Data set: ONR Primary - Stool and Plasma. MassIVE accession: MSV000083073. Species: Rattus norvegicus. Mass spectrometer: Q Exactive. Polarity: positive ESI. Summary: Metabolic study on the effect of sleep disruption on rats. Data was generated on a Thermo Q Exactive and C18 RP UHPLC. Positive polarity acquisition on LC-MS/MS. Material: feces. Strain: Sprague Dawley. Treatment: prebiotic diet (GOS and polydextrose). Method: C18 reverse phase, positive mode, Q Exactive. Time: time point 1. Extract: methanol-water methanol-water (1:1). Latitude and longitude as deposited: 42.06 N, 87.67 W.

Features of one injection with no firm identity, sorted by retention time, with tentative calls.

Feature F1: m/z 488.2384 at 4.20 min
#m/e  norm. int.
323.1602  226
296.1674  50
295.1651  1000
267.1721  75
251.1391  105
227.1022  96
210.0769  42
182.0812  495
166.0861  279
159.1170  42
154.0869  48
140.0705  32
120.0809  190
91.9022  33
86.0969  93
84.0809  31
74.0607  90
By mass alone: 120.0809 C8H10N+, 86.0969 C5H12N+, 74.0607 C3H8NO+. Commonly read as 120.0809 (phenylalanine immonium), though other structures fit. Formula candidates: C25H34N3O7+ (93% of fragment height). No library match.

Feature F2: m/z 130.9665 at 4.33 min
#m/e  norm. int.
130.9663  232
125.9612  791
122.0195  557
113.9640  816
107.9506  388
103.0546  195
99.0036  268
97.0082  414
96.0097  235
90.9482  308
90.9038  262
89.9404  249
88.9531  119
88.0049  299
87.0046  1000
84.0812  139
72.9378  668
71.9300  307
Probably not a sample metabolite as such: iron adduct ion, FeC2H5NO2+. Estimated probability 0.97.

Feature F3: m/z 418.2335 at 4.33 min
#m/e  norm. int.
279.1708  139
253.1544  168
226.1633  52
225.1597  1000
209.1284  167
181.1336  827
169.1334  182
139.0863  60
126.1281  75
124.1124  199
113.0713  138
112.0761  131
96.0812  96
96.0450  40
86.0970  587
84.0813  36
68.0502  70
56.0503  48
Formula candidates: C22H32N3O5+ (95% of fragment height). The first would be C22H31N3O5 as [M+H]+. Under C22H32N3O5+: main product ions: 279.1708 C15H23N2O3+, 253.1544 C13H21N2O3+, 225.1597 C12H21N2O2+, 209.1284 C11H17N2O2+, 181.1336 C10H17N2O+, 169.1334 C9H17N2O+, 139.0863 C7H11N2O+, 126.1281 C8H16N+, 124.1124 C8H14N+, 113.0713 C5H9N2O+, 112.0761 C6H10NO+, 96.0812 C6H10N+, 96.0450 C5H6NO+, 86.0970 C5H12N+, 68.0502 C4H6N+, 56.0503 C3H6N+. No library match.

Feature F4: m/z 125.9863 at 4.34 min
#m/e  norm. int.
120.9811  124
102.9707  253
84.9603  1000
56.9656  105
Probably not a sample metabolite as such: calcium adduct ion, CaC3H4NO2+. Estimated probability 0.65.

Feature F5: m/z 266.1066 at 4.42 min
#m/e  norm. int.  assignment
266.1068  468  precursor
249.1487  126
210.0440  502  C7H8N5OS+ (C4H8 lost)
198.0442  1000  C6H8N5OS+ (C5H8 lost)
180.1567  41
139.9455  44
123.0440  238
120.9189  40
101.9010  44
69.0705  254  C5H9+ (C6H7N5OS lost)
67.0351  36
60.0870  42
57.9360  34
C11H16N5OS+; most likely C11H15N5OS as [M+H]+. No structure assigned. A better scan would help confirm this. Estimated probability 0.91.
Possible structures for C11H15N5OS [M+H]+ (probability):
CSc1nc(NCC=C(C)C)c2[nH]c(=O)[nH]c2n1 (in silico), p=0.13
not listed, p=0.87

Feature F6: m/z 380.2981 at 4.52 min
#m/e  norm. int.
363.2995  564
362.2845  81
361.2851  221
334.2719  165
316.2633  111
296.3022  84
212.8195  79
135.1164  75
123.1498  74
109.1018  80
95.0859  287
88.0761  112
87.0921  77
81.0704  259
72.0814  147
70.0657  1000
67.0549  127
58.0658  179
Tentative composition C22H39N2O3+. What was isolated is the M+1 isotope of that ion. Estimated probability 0.67.

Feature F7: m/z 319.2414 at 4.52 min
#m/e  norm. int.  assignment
319.2418  1000  precursor
277.1946  46  C21H25+ (C3H6 lost)
263.1787  117  C20H23+ (C4H8 lost)
249.1631  42  C19H21+ (C5H10 lost)
237.1634  66  C18H21+ (C6H10 lost)
225.1640  42  C17H21+ (C7H10 lost)
223.1479  138  C17H19+ (C7H12 lost)
211.1477  102  C16H19+ (C8H12 lost)
209.1321  141  C16H17+ (C8H14 lost)
195.1168  50  C15H15+ (C9H16 lost)
185.1329  45  C14H17+ (C10H14 lost)
173.1319  47  C13H17+ (C11H14 lost)
159.1166  136  C12H15+ (C12H16 lost)
121.1015  65  C9H13+ (C15H18 lost)
109.1014  42  C8H13+
107.0859  60  C8H11+
95.0859  49  C7H11+
81.0704  56  C6H9+
Tentative composition C24H31+. Another ion of the same compound would help confirm this. Estimated probability 0.87.

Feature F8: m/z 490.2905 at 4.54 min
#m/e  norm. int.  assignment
375.2254  22
262.1431  153  C15H20NO3+
235.1518  22
234.1486  311  C14H20NO2+
229.1547  83  C11H21N2O3+
116.0708  307  C5H10NO2+
87.1002  22
86.0969  1000  C5H12N+
70.0658  38
69.0706  23
Tentative composition C26H40N3O6+. Likely class: Carboxylic acids and derivatives. Estimated probability 0.86.

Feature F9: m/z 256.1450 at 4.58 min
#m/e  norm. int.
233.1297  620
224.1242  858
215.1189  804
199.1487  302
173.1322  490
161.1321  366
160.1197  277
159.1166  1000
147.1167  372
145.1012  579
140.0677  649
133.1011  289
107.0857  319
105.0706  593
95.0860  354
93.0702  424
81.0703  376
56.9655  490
By mass alone: 173.1322 C13H17+, 161.1321 C12H17+, 159.1166 C12H15+, 147.1167 C11H15+, 145.1012 C11H13+, 133.1011 C10H13+, 107.0857 C8H11+, 105.0706 C8H9+, 95.0860 C7H11+, 93.0702 C7H9+, 81.0703 C6H9+. No confident formula. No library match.

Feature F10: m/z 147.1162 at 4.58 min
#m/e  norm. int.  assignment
147.1168  1000  precursor
142.0259  22
130.0289  57
124.0151  253
123.9644  119
122.0194  27
119.0857  420  C9H11+ (C2H4 lost)
119.0494  85
106.0733  32
105.0702  427  C8H9+ (C3H6 lost)
97.0082  24
93.0703  44  C7H9+ (C4H6 lost)
91.0548  204  C7H7+ (C4H8 lost)
84.0816  30
79.0548  24  C6H7+ (C5H8 lost)
69.0706  21  C5H9+ (C6H6 lost)
67.0549  26  C5H7+ (C6H8 lost)
55.0549  22  C4H7+ (C7H8 lost)
Tentative composition C11H15+. A better scan would help confirm this. Estimated probability 0.87.

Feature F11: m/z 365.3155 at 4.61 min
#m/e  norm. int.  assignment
365.3159  1000  precursor
349.2938  75
348.2892  647  C22H38NO2+ (NH3 lost)
330.2795  41  C22H36NO+ (H2O + NH3 lost)
259.2052  39
135.1172  35  C10H15+
133.1009  40  C10H13+
121.1014  47  C9H13+
109.1015  37  C8H13+
107.0856  34  C8H11+
98.0604  51  C5H8NO+
95.0857  85  C7H11+
81.0704  69  C6H9+
79.0546  39  C6H7+
73.0654  37  C4H9O+
72.0814  609  C4H10N+
70.0658  180  C4H8N+
67.0550  79  C5H7+
Tentatively the lipid FA 18:3;O amide of putrescine (C22H40N2O2, [M+H]+). Estimated probability 0.85.

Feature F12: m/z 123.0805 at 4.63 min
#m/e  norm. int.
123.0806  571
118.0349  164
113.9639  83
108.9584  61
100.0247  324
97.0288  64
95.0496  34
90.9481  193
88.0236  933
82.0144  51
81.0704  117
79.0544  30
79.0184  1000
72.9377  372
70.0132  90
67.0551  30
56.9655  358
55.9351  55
C8H11O+; most likely C8H10O as [M+H]+. No structure assigned. Some main peaks are unassigned, so the spectrum may be mixed.

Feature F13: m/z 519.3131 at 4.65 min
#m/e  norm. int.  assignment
519.3127  1000  precursor
448.2953  116
447.2917  843  C21H44NaO8+ (C3H4O2 lost)
299.0608  77
248.9032  63
226.7900  64
98.9965  69
68.9474  57
Tentative composition C24H48NaO10+. A better scan would help confirm this. Estimated probability 0.70.

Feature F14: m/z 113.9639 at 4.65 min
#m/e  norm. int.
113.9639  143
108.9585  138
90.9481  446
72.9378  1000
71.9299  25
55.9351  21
Probably not a sample metabolite as such: iron adduct ion, FeC2H4NO+. Estimated probability 0.97.

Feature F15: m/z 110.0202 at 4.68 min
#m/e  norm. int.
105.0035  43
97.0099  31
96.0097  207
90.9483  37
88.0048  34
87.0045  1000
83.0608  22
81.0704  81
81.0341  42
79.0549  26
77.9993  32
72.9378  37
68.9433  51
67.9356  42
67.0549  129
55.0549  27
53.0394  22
No confident formula. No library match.

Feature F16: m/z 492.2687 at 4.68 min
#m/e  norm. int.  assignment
492.2694  49  precursor
465.2521  136
447.2441  72
334.1840  97
333.1805  1000  C18H25N2O4+ (C7H13NO3 lost)
289.1554  91  C16H21N2O3+
287.1751  192  C17H23N2O2+
259.1803  74  C16H23N2O+
243.1487  145  C15H19N2O+
174.0911  180  C11H12NO+
169.1337  114  C9H17N2O+
158.1170  103  C8H16NO2+
132.1017  60  C6H14NO2+
116.0708  51  C5H10NO2+
112.1125  61  C7H14N+
91.0547  86  C7H7+
86.0969  273  C5H12N+
58.0659  156  C3H8N+
Tentative composition C25H38N3O7+. Estimated probability 0.52.

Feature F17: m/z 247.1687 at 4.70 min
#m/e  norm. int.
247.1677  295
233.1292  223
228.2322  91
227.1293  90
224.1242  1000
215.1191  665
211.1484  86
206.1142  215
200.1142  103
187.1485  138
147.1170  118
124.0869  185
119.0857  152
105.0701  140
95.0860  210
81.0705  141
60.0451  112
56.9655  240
Composition C16H23O2+; not identified further. Some main peaks are unassigned, so the spectrum may be mixed.

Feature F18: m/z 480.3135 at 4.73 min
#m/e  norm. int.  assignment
480.3137  1000  precursor
432.3102  209  C26H42NO4+ (CH4S lost)
353.2468  386  C24H33O2+ (C3H13NO2S lost)
335.2359  706  C24H31O+ (C3H15NO3S lost)
325.2525  623  C23H33O+ (C4H13NO3S lost)
317.2257  280  C24H29+ (C3H17NO4S lost)
307.2412  761
269.1898  206  C19H25O+
211.1482  227  C16H19+
197.1325  215  C15H17+
159.1164  222  C12H15+
157.1012  254  C12H13+
147.1165  217  C11H15+
145.1012  210  C11H13+
109.1015  253  C8H13+
95.0860  319  C7H11+
81.0704  194  C6H9+
75.0268  688  C3H7S+
C27H46NO4S+; most likely C27H45NO4S as [M+H]+. No structure assigned. Estimated probability 0.95.
Possible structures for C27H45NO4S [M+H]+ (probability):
CSCCNC(=O)C=CC(C)C1CCC2C3C(O)C(O)C4CC(O)CCC4(C)C3CCC12C (in silico), p=0.11
CSCCNC(=O)CC=C(C)C1CCC2C3C(O)CC4CC(O)CCC4(C)C3CC(O)C12C (in silico), p=0.04
not listed, p=0.85

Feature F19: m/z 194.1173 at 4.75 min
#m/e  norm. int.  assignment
194.1176  1000  precursor
175.1499  22
174.9931  19
149.1328  29
148.9769  28
146.0803  16
138.0665  23
136.0476  18
135.0441  480  C8H7O2+ (C3H9N lost)
124.0328  20
116.9682  29
109.1015  43  C8H13+ (C3H3NO2 lost)
107.0863  22  C8H11+ (C3H5NO2 lost)
105.0702  16
95.0860  34  C7H11+ (C4H5NO2 lost)
58.0659  168  C3H8N+ (C8H8O2 lost)
57.0706  28  C4H9+ (C7H7NO2 lost)
C11H16NO2+; most likely C11H16NO2 as [M]+. No structure assigned. Estimated probability 0.77.
Possible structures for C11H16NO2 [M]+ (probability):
(4-carboxyphenyl)methyl-trimethylazanium, C[N+](C)(C)Cc1ccc(C(=O)O)cc1, p=0.46
not listed, p=0.54

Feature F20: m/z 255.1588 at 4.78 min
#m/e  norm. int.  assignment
255.1584  89  precursor
232.9292  52
204.9330  32
196.1411  93
195.1379  1000  C12H19O2+ (C2H4O2 lost)
191.1434  33
167.1427  75  C11H19O+ (C3H4O3 lost)
151.1480  138  C11H19+ (C3H4O4 lost)
149.1322  104  C11H17+ (C3H6O4 lost)
139.0752  105  C8H11O2+ (C6H12O2 lost)
137.0961  68  C9H13O+ (C5H10O3 lost)
135.0801  38
125.0958  46  C8H13O+ (C6H10O3 lost)
111.0806  35
109.1015  161  C8H13+ (C6H10O4 lost)
107.0851  31
95.0859  48  C7H11+ (C7H12O4 lost)
57.0706  107  C4H9+ (C10H14O4 lost)
C14H23O4+; most likely C14H22O4 as [M+H]+. No structure assigned. Estimated probability 0.89.

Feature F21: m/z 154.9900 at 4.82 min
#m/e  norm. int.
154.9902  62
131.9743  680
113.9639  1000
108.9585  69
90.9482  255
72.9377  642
Likely inorganic or metal-containing ion. Estimated probability 0.80.

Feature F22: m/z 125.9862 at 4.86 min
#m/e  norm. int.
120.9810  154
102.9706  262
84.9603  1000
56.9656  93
Probably not a sample metabolite as such: calcium adduct ion, CaC3H4NO2+. Estimated probability 0.65.

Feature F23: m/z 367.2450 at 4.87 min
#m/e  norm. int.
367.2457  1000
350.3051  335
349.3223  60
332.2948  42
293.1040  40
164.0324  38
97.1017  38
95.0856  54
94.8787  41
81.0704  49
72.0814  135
By mass alone: 97.1017 C7H13+, 95.0856 C7H11+, 81.0704 C6H9+, 72.0814 C4H10N+. No confident formula. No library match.

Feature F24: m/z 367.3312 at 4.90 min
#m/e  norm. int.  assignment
367.3313  1000  precursor
351.3078  74
350.3048  619  C22H40NO2+ (NH3 lost)
344.8423  59
332.2943  56  C22H38NO+ (H2O + NH3 lost)
203.1410  50
166.1939  53
109.1014  51  C8H13+
107.0854  55  C8H11+
95.0862  100  C7H11+
81.0702  79  C6H9+
73.0848  41
72.0814  470  C4H10N+
70.9988  40
70.0659  47  C4H8N+
Tentatively the lipid FA 18:2;O amide of putrescine (C22H42N2O2, [M+H]+). Estimated probability 0.69.

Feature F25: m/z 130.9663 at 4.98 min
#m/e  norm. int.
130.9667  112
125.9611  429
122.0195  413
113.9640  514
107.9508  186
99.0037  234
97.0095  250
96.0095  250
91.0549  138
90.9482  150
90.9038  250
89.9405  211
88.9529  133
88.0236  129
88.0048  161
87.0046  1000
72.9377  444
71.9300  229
Probably not a sample metabolite as such: iron adduct ion, FeC2H5NO2+. Estimated probability 0.97.
